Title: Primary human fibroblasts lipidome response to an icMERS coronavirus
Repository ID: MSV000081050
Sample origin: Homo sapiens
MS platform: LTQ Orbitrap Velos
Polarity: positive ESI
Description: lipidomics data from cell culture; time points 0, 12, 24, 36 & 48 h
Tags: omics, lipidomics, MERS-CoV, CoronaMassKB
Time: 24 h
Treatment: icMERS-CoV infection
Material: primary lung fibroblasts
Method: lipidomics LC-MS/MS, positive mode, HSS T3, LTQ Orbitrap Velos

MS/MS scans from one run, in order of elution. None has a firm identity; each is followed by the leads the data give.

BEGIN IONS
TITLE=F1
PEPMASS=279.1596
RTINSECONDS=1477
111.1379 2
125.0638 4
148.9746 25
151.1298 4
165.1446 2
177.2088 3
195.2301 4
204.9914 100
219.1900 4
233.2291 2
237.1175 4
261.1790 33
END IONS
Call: Composition C16H23O4+; not identified further. A better scan would help confirm this. Much of the strong signal is not assigned to this ion.

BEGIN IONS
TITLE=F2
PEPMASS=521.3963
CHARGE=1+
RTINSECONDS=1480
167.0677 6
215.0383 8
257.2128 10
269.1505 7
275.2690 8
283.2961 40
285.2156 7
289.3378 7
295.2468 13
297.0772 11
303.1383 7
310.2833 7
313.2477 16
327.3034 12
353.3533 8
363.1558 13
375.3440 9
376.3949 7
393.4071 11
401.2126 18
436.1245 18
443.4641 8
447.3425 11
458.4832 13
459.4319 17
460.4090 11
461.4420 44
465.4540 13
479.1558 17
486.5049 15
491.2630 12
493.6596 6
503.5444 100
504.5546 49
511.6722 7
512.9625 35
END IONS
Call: Ion formula probably C30H53N2O5+. A better scan would help confirm this. Much of the strong signal is not assigned to this ion.

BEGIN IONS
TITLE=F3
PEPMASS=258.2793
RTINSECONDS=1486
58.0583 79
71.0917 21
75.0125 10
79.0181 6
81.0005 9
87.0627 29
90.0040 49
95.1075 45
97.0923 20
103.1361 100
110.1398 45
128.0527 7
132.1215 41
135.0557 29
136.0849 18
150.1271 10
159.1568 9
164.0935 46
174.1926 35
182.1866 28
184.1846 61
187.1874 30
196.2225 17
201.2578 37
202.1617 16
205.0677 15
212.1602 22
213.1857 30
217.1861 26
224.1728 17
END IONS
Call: Ion formula probably C16H36NO+. Much of the strong signal is not assigned to this ion.

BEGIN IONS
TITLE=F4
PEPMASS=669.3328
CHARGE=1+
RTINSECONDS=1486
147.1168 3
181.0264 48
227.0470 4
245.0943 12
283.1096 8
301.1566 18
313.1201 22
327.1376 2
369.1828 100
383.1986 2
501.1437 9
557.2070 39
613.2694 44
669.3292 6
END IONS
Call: Mass differences fit C4H8 to 613.2694. Tentative formulas, best first: C41H46N2NaO5+ 0.15.

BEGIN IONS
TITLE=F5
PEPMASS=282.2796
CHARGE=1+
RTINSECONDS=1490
95.0855 6 C7H11+ (C11H25NO lost)
97.0648 3 C6H9O+ (C12H27N lost)
97.1011 11 C7H13+ (C11H23NO lost)
100.0757 5 C5H10NO+ (C13H26 lost)
107.0858 2 C8H11+ (C10H25NO lost)
109.1013 6 C8H13+ (C10H23NO lost)
111.0806 4 C7H11O+ (C11H25N lost)
111.1169 8 C8H15+ (C10H21NO lost)
114.0915 9 C6H12NO+ (C12H24 lost)
121.1014 6 C9H13+ (C9H23NO lost)
123.1171 4 C9H15+ (C9H21NO lost)
125.0963 4 C8H13O+ (C10H23N lost)
125.1327 3 C9H17+ (C9H19NO lost)
128.1073 8 C7H14NO+ (C11H22 lost)
135.1171 9 C10H15+ (C8H21NO lost)
137.1328 3 C10H17+ (C8H19NO lost)
139.1120 4 C9H15O+ (C9H21N lost)
142.1230 5 C8H16NO+ (C10H20 lost)
149.1328 8 C11H17+ (C7H19NO lost)
151.1485 2 C11H19+ (C7H17NO lost)
153.1277 3 C10H17O+ (C8H19N lost)
156.1388 4 C9H18NO+ (C9H18 lost)
163.1485 6
165.1641 2 C12H21+ (C6H15NO lost)
167.1435 3 C11H19O+ (C7H17N lost)
170.1544 4 C10H20NO+ (C8H16 lost)
177.1643 4
181.1589 2 C12H21O+ (C6H15N lost)
184.1698 3 C11H22NO+ (C7H14 lost)
191.1801 3
198.1857 3 C12H24NO+ (C6H12 lost)
212.2014 3 C13H26NO+ (C5H10 lost)
226.2175 3 C14H28NO+ (C4H8 lost)
247.2427 32 C18H31+ (H2O + NH3 lost)
265.2531 26 C18H33O+ (NH3 lost)
282.2798 100 precursor
END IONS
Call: Tentatively the lipid FA 18:1 amide (C18H35NO, [M+H]+).

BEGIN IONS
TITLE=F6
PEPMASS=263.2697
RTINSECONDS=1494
104.9924 3
121.1021 2
123.1168 2
132.1385 100 C7H18NO+ (C7H17NO lost)
146.1549 3
245.2257 4
263.2672 5 precursor
END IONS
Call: Ion formula probably C14H35N2O2+.

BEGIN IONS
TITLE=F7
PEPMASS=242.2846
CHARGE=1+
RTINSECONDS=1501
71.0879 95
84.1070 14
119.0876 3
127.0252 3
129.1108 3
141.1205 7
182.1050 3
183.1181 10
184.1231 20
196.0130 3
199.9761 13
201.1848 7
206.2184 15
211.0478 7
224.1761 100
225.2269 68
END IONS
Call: Composition C16H36N+; not identified further. Much of the strong signal is not assigned to this ion.

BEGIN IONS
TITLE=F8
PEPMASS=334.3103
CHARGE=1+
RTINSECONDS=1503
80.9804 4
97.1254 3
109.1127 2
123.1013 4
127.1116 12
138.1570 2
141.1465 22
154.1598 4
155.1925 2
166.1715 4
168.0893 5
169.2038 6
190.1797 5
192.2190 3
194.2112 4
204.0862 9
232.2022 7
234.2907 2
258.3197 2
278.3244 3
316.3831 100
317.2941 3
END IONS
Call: Ion formula probably C22H40NO+. Much of the strong signal is not assigned to this ion.

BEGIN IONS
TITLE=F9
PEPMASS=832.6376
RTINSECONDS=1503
97.1012 8 C7H13+
99.1166 2
111.1167 3
117.0914 14 C6H13O2+
131.0703 7 C6H11O3+
133.0862 100 C6H13O3+
135.1013 2
161.1179 3
175.0977 5
177.1125 32 C8H17O4+
184.0742 9
221.1403 3
227.2007 3
265.1658 2
313.3118 5 C20H41O2+
745.4727 5
832.6471 3
END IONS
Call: Tentatively CCCCCCCCCCCCCCCCOCCOCCOCCOCCOCCOCCOCCOCCOCCOCCOCCOCCOCCO or a related isomer (C42H86O14, [M+NH4]+). Class: Organooxygen compounds.
Chance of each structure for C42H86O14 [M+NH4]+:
- CCCCCCCCCCCCCCCCOCCOCCOCCOCCOCCOCCOCCOCCOCCOCCOCCOCCOCCO (0.48)
- something else (0.52)

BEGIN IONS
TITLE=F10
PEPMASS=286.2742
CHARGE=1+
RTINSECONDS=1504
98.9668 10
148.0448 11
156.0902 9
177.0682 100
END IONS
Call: Composition C17H36NO2+; not identified further.

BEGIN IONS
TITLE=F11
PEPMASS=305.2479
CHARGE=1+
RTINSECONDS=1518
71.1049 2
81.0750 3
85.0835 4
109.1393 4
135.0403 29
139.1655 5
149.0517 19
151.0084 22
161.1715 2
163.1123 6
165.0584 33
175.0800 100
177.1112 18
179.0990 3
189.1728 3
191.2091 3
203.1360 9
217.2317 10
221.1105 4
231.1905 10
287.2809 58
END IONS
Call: Composition C20H33O2+; not identified further. A better scan would help confirm this. Much of the strong signal is not assigned to this ion.

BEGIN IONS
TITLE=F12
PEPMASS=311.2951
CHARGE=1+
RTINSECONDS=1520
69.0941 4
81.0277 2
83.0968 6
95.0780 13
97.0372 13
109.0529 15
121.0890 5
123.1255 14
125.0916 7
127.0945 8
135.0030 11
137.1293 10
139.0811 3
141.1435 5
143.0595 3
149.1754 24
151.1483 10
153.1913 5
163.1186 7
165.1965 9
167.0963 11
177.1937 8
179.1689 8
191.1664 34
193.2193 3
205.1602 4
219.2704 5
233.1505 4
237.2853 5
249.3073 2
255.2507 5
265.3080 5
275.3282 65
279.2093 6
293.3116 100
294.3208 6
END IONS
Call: Ion formula probably C20H39O2+. Much of the strong signal is not assigned to this ion.

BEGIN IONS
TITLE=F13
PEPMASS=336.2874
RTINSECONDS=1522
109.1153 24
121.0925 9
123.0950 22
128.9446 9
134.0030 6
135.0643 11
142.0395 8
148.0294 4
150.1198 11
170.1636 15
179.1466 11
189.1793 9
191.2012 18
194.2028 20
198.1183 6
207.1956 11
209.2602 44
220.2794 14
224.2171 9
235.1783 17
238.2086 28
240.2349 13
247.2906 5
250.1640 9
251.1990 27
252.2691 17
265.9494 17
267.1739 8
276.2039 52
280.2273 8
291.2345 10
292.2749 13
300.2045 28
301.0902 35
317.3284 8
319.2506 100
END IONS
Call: Ion formula probably C19H39NNaO2+. Another ion of the same compound would help confirm this.

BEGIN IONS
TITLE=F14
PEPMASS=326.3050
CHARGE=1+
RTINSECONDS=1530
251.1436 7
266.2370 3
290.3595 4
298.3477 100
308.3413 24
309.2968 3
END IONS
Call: Ion formula probably C20H40NO2+. Much of the strong signal is not assigned to this ion.

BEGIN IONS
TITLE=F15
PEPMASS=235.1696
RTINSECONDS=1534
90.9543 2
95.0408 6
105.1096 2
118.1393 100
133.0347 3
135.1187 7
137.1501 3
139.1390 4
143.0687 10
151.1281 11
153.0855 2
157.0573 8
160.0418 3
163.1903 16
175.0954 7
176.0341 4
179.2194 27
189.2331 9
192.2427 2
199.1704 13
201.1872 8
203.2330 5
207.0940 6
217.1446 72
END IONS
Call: Ion formula probably C15H23O2+. A better scan would help confirm this. Much of the strong signal is not assigned to this ion.

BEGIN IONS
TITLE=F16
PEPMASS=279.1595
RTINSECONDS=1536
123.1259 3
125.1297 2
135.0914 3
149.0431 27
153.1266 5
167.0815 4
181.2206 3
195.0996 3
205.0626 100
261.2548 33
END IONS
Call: Composition C16H23O4+; not identified further. A better scan would help confirm this. Much of the strong signal is not assigned to this ion.
